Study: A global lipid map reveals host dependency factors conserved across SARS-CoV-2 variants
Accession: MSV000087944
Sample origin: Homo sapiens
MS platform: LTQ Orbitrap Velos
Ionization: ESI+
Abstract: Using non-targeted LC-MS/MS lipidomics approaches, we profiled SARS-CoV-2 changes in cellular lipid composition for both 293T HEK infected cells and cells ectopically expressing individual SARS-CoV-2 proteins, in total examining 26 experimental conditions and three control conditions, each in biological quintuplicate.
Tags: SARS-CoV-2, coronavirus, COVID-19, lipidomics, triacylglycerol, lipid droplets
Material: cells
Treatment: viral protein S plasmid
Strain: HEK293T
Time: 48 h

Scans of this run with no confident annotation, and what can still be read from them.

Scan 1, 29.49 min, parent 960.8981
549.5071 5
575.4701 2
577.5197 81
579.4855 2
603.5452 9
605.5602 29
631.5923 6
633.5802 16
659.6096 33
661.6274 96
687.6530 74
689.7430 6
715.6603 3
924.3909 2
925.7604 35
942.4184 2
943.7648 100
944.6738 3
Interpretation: Ion formula C61H118NO6+; adduct and structure open. This scan alone may not settle the call.

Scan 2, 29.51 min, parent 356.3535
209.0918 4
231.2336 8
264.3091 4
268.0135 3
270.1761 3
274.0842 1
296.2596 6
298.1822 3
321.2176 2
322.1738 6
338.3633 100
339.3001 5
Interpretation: Ion formula C22H46NO2+; adduct and structure open. Much of the strong signal is not assigned to this ion.

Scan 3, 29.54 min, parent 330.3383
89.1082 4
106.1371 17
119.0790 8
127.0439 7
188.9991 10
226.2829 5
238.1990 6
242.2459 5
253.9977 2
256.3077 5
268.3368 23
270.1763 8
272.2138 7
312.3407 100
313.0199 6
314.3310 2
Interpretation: Ion formula probably C20H44NO2+. Much of the strong signal is not assigned to this ion.

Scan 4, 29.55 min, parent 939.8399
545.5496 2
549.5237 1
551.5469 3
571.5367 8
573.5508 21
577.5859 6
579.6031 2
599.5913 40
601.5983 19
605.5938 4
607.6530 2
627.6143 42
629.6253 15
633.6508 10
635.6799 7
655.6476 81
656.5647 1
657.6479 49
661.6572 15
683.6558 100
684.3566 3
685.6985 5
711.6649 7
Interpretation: Ion formula probably C59H112NaO6+. This scan alone may not settle the call.

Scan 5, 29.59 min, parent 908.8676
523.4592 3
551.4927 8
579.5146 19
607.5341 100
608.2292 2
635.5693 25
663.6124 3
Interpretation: Ion formula C57H114NO6+; adduct and structure open. Much of the strong signal is not assigned to this ion.

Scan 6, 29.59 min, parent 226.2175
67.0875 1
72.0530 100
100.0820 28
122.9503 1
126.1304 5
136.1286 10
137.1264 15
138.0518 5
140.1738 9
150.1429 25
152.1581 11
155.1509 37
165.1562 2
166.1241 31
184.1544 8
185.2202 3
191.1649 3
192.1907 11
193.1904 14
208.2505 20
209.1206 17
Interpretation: Ion formula probably C14H28NO+. This scan alone may not settle the call. Much of the strong signal is not assigned to this ion.

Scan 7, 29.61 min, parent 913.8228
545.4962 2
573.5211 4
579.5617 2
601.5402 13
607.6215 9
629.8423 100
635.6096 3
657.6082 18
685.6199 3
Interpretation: Ion formula C57H110NaO6+; adduct and structure open. This scan alone may not settle the call.

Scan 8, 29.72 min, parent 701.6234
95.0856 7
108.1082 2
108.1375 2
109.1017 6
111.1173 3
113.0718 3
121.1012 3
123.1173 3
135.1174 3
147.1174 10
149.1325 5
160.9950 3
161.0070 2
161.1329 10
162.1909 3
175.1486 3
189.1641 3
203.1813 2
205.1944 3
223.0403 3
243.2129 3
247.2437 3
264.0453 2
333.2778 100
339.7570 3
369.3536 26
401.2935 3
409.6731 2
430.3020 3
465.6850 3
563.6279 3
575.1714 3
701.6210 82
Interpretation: A weak lead: CE 20:1, C47H82O2, [M+Na]+. (p = 0.57).
Peak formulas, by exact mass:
  95.0856 = C7H11+
  109.1017 = C8H13+
  147.1174 = C11H15+
  149.1325 = C11H17+
  161.1329 = C12H17+
  333.2778 = C20H38NaO2+
  369.3536 = C27H45+
  701.6210 = C47H82NaO2+ (precursor)

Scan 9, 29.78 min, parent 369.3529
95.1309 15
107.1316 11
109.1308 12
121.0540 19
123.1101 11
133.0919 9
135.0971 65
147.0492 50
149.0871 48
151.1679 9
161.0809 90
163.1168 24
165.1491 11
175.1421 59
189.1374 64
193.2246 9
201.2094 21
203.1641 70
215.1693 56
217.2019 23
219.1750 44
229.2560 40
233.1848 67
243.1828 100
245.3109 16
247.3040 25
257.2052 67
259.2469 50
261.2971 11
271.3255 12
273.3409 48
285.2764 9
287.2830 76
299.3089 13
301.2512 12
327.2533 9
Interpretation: Ion formula C27H45+; adduct and structure open. This scan alone may not settle the call. Much of the strong signal is not assigned to this ion.

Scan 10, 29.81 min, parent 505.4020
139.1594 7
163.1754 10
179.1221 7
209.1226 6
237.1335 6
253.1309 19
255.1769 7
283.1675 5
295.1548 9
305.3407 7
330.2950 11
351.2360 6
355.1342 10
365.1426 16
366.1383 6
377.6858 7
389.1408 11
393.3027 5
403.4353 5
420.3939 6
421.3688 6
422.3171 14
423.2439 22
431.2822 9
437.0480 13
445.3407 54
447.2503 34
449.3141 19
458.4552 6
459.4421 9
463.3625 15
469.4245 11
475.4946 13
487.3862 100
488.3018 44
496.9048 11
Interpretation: Ion formula probably C30H53N2O4+. This scan alone may not settle the call.

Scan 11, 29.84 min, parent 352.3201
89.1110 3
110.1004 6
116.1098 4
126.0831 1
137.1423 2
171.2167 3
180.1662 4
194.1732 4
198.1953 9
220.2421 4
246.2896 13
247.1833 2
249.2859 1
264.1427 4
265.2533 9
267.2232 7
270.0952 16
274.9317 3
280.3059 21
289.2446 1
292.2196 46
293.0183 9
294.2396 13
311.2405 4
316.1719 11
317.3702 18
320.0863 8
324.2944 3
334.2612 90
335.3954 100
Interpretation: Ion formula C20H43NNaO2+; adduct and structure open. Another ion of the same compound would help confirm this. Much of the strong signal is not assigned to this ion.

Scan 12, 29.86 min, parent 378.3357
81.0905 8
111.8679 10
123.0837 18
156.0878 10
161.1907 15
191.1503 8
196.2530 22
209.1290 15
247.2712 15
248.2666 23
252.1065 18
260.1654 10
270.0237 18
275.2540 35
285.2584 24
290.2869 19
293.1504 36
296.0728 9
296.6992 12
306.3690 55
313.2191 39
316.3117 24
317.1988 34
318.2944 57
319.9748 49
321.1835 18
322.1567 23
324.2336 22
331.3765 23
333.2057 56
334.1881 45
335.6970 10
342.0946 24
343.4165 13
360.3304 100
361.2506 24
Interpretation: Ion formula probably C22H45NNaO2+. Another ion of the same compound would help confirm this. Much of the strong signal is not assigned to this ion.

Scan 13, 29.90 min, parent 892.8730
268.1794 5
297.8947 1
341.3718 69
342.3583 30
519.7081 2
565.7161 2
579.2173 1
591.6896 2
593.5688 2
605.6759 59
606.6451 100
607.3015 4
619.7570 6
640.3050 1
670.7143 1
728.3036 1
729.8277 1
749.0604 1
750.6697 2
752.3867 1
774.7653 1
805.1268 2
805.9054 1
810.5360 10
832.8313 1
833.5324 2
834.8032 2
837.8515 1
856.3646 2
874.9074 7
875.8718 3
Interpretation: Ion formula probably C57H114NO5+. This scan alone may not settle the call.

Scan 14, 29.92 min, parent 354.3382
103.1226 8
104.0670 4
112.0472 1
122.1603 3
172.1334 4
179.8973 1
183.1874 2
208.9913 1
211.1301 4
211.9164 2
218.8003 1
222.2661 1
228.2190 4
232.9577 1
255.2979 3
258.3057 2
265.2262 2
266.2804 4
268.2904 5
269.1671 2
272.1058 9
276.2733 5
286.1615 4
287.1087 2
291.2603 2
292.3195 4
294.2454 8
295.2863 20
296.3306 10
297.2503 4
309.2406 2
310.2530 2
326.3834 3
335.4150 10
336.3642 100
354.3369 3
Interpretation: Ion formula probably C22H44NO2+. Much of the strong signal is not assigned to this ion.

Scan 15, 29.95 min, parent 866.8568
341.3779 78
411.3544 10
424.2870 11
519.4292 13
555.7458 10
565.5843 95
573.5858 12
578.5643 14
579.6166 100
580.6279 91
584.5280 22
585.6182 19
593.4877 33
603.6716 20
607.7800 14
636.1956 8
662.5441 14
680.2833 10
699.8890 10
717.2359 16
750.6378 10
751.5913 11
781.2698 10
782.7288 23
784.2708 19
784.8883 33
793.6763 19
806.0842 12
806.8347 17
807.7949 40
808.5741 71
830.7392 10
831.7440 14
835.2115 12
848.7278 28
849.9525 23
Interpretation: Ion formula probably C55H112NO5+. This scan alone may not settle the call.

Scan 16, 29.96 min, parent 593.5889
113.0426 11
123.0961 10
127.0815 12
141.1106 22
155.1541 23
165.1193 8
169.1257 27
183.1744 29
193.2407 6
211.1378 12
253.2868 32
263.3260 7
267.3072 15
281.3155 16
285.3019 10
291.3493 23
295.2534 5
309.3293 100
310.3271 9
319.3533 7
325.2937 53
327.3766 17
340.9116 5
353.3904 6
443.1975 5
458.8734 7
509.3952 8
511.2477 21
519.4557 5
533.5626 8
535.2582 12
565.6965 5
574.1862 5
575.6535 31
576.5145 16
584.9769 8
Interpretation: Ion formula probably C39H77O3+. This scan alone may not settle the call. Much of the strong signal is not assigned to this ion.
